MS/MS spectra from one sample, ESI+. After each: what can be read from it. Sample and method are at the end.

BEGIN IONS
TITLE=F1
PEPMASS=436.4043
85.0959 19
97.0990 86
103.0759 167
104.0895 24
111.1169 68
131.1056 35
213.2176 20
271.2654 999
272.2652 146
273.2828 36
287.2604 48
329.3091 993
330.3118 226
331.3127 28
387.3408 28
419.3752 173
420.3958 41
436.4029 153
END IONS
Tentative composition C24H54NO5+. Some main peaks are unassigned, so the spectrum may be mixed. tR 33.9 min.

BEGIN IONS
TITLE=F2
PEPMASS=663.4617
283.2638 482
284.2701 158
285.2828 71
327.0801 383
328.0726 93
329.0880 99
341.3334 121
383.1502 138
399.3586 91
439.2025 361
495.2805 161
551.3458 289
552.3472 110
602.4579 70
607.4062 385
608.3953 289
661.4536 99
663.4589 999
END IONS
Tentative composition C42H64O4P+. A better scan would help confirm this. tR 34.0 min.

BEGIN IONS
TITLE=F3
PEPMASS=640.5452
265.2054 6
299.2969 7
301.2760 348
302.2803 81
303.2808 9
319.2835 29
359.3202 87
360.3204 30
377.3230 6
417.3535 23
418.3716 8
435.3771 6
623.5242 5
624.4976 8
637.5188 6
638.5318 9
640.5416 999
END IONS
Tentative composition C34H74NO9+. (p = 0.66). tR 35.0 min.
Peak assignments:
640.5416 = precursor
319.2835 = C18H39O4+
301.2760 = C18H37O3+

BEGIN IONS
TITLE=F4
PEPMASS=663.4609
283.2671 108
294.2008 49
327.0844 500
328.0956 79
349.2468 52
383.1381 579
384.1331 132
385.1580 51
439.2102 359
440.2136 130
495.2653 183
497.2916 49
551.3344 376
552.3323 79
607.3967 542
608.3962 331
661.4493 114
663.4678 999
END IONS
Precursor loses C4H8 to 607.3967. tR 34.1 min.

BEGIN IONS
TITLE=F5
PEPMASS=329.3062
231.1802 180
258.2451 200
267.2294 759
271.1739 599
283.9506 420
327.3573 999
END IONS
Tentative composition C20H41O3+. tR 33.9 min.

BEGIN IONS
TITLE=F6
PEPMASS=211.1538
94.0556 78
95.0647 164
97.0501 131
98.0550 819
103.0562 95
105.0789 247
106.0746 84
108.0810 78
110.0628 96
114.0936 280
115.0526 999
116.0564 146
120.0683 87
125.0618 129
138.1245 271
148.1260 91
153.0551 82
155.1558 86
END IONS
Unknown. tR 40.4 min.

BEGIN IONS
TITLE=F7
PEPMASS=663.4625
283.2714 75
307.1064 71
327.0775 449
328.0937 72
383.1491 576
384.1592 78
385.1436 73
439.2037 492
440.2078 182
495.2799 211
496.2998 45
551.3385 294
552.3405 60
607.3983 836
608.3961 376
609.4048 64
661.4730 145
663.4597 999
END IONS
Tentative composition C42H64O4P+. Class: Organic phosphoric acids and derivatives. (p = 0.80). tR 34.2 min.
Chance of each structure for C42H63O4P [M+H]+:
12% Tris(2,4-di-tert-butylphenyl)phosphate, CC(C)(C)c1ccc(OP(=O)(Oc2ccc(C(C)(C)C)cc2C(C)(C)C)Oc2ccc(C(C)(C)C)cc2C(C)(C)C)c(C(C)(C)C)c1
88% something else
Peak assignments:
663.4597 = precursor
607.3983 = C38H56O4P+ (loss of C4H8)
439.2037 = C26H32O4P+
307.1064 = C16H20O4P+

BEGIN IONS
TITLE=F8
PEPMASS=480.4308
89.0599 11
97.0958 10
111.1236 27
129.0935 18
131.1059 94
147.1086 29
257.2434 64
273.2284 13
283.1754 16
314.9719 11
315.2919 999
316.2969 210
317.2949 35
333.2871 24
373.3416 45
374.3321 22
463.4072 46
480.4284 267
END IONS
Tentative composition C26H58NO6+. Some main peaks are unassigned, so the spectrum may be mixed. tR 33.4 min.

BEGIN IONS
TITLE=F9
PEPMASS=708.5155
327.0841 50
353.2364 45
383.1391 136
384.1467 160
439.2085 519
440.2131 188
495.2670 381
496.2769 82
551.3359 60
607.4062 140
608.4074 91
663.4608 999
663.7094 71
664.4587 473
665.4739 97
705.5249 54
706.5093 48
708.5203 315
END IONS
Precursor loses C2H7N to 663.4608. Candidate ion formulas, none certain: C37H75NO9P+ 0.10. tR 34.0 min.

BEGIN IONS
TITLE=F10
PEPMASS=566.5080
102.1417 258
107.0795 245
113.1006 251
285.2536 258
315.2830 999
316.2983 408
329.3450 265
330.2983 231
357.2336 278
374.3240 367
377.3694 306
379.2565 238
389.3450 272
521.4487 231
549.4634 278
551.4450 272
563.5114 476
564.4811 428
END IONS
Precursor loses C2H7N to 521.4487. tR 34.4 min.

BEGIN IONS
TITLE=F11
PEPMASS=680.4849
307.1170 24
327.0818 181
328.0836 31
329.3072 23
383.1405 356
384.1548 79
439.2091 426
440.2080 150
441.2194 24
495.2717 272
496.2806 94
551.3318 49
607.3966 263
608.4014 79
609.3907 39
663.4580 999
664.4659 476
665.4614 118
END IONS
[M+NH4]+ of C42H63O4P, probably Tris(2,4-di-tert-butylphenyl)phosphate, CC(C)(C)c1ccc(OP(=O)(Oc2ccc(C(C)(C)C)cc2C(C)(C)C)Oc2ccc(C(C)(C)C)cc2C(C)(C)C)c(C(C)(C)C)c1. Class: Organic phosphoric acids and derivatives. (p = 0.81). tR 34.1 min.
Chance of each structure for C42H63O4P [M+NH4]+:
81% Tris(2,4-di-tert-butylphenyl)phosphate, CC(C)(C)c1ccc(OP(=O)(Oc2ccc(C(C)(C)C)cc2C(C)(C)C)Oc2ccc(C(C)(C)C)cc2C(C)(C)C)c(C(C)(C)C)c1
19% something else
Peak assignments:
663.4580 = C42H64O4P+ (loss of NH3)
607.3966 = C38H56O4P+ (loss of C4H11N)
551.3318 = C34H48O4P+
495.2717 = C30H40O4P+
439.2091 = C26H32O4P+
383.1405 = C22H24O4P+

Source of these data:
Organism or sample type: Micromonospora craterilacus
Acquired on: micrOTOF-Q II
Study design: Marine bacterial isolates were grown in A1 liquid medium and extracted with ethyl acetate for molecular networking. The runs cover different isolates plus a medium control.
Preparation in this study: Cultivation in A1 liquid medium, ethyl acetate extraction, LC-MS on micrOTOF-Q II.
Medium: A1 liquid medium
Extract: ethyl acetate
Material: culture extract
Dataset: Dataset Creation from GNPS Molcular Networking - LOTE03
Repository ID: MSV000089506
